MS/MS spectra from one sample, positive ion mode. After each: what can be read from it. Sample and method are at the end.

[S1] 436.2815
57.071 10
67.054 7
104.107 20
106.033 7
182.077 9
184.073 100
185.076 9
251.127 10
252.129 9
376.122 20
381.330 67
By mass alone: 104.107 C5H14NO+, 67.054 C5H7+. Commonly read as 104.107 (choline), though other structures fit. RT = 16.0 min

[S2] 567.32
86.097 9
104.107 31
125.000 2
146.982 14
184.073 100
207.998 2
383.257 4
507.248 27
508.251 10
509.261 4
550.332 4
By mass alone: 104.107 C5H14NO+, 86.097 C5H12N+. Commonly read as 104.107 (choline), though other structures fit. RT = 16.0 min

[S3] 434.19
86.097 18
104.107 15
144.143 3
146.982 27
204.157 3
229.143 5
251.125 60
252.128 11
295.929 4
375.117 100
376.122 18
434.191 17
By mass alone: 104.107 C5H14NO+, 86.097 C5H12N+. Commonly read as 86.097 (leucine or isoleucine immonium), though other structures fit. RT = 16.0 min

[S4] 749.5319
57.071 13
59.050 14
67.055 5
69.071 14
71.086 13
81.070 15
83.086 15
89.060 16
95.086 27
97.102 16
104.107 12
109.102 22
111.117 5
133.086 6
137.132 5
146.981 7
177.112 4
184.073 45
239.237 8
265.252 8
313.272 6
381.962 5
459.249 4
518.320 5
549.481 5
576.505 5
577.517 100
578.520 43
By mass alone: 133.086 C6H13O3+, 111.117 C8H15+, 109.102 C8H13+, 104.107 C5H14NO+, 97.102 C7H13+, 95.086 C7H11+, 89.060 C4H9O2+, 83.086 C6H11+, 81.070 C6H9+, 71.086 C5H11+. Commonly read as 89.060 (polyethylene glycol unit), though other structures fit. RT = 16.0 min

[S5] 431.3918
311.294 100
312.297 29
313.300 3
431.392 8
Best ion formula, uncertain: C25H52NO4+. The selected precursor is its M+1 isotope peak. RT = 16.0 min

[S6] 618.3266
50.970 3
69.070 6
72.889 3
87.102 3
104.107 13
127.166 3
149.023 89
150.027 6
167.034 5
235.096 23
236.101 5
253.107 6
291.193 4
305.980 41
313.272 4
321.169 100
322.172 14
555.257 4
By mass alone: 104.107 C5H14NO+, 69.070 C5H9+. RT = 16.1 min

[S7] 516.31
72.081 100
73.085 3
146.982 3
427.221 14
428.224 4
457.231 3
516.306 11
By mass alone: 72.081 C4H10N+. RT = 16.1 min

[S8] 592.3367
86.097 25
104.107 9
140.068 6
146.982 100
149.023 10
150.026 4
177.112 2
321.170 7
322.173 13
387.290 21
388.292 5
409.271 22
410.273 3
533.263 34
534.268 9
By mass alone: 104.107 C5H14NO+, 86.097 C5H12N+. Commonly read as 86.097 (leucine or isoleucine immonium), though other structures fit. RT = 16.1 min

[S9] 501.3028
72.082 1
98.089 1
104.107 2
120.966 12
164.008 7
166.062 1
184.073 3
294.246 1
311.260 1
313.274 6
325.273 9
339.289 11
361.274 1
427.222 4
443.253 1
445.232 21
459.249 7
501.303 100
By mass alone: 104.107 C5H14NO+, 72.082 C4H10N+. RT = 16.2 min

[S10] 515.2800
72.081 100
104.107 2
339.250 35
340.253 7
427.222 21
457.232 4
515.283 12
By mass alone: 72.081 C4H10N+. RT = 16.2 min

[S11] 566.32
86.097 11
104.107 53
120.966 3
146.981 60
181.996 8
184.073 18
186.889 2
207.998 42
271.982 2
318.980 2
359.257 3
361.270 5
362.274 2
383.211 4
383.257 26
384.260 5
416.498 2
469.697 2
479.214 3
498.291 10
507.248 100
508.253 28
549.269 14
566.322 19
By mass alone: 104.107 C5H14NO+, 86.097 C5H12N+. Commonly read as 104.107 (choline), though other structures fit. RT = 16.2 min

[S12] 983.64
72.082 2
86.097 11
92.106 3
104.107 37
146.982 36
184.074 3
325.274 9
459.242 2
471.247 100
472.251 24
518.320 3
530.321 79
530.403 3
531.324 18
By mass alone: 104.107 C5H14NO+, 86.097 C5H12N+. Commonly read as 104.107 (choline), though other structures fit. RT = 16.2 min

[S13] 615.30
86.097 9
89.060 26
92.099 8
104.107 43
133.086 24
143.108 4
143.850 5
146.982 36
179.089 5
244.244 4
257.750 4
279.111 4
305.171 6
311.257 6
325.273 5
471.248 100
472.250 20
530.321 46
By mass alone: 133.086 C6H13O3+, 104.107 C5H14NO+, 89.060 C4H9O2+, 86.097 C5H12N+. Commonly read as 133.086 (polyethylene glycol unit), 104.107 (choline), 89.060 (polyethylene glycol unit), though other structures fit. RT = 16.2 min

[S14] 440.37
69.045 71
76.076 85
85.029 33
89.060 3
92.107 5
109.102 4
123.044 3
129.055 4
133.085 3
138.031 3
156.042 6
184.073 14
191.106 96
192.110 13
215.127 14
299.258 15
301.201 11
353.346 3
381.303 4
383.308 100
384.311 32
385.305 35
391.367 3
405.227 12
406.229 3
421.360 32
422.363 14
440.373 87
By mass alone: 85.029 C4H5O2+, 76.076 C3H10NO+, 69.045 C3H5N2+. RT = 16.2 min

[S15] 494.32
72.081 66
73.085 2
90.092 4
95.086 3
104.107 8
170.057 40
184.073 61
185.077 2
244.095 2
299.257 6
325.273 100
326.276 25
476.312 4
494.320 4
By mass alone: 104.107 C5H14NO+, 72.081 C4H10N+. RT = 16.2 min

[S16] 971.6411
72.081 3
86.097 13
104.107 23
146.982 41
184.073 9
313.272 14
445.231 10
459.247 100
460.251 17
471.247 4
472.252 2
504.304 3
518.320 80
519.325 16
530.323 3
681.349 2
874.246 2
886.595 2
By mass alone: 104.107 C5H14NO+, 86.097 C5H12N+. Commonly read as 104.107 (choline), though other structures fit. RT = 16.2 min

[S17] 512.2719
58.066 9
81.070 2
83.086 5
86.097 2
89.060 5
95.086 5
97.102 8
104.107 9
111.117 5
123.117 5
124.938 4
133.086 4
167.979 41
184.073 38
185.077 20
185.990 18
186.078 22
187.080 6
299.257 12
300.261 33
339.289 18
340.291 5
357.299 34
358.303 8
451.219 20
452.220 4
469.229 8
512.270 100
By mass alone: 133.086 C6H13O3+, 111.117 C8H15+, 104.107 C5H14NO+, 97.102 C7H13+, 95.086 C7H11+, 89.060 C4H9O2+, 86.097 C5H12N+, 83.086 C6H11+, 81.070 C6H9+, 58.066 C3H8N+. Commonly read as 104.107 (choline), though other structures fit. RT = 16.2 min

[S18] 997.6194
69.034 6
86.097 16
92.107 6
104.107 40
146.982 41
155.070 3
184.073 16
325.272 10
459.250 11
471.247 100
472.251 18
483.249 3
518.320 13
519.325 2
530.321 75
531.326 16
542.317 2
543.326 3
By mass alone: 104.107 C5H14NO+, 86.097 C5H12N+, 69.034 C4H5O+. Commonly read as 104.107 (choline), though other structures fit. RT = 16.3 min

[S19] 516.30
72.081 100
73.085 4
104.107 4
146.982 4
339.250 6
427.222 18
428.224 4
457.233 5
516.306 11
By mass alone: 72.081 C4H10N+. RT = 16.3 min

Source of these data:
Sample origin: Theonella swinhoei
Acquired on: Q Exactive
Preparation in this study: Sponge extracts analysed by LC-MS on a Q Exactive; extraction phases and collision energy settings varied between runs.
Material: sponge tissue
Project: Theonella swinhoei (white chemotype)
Repository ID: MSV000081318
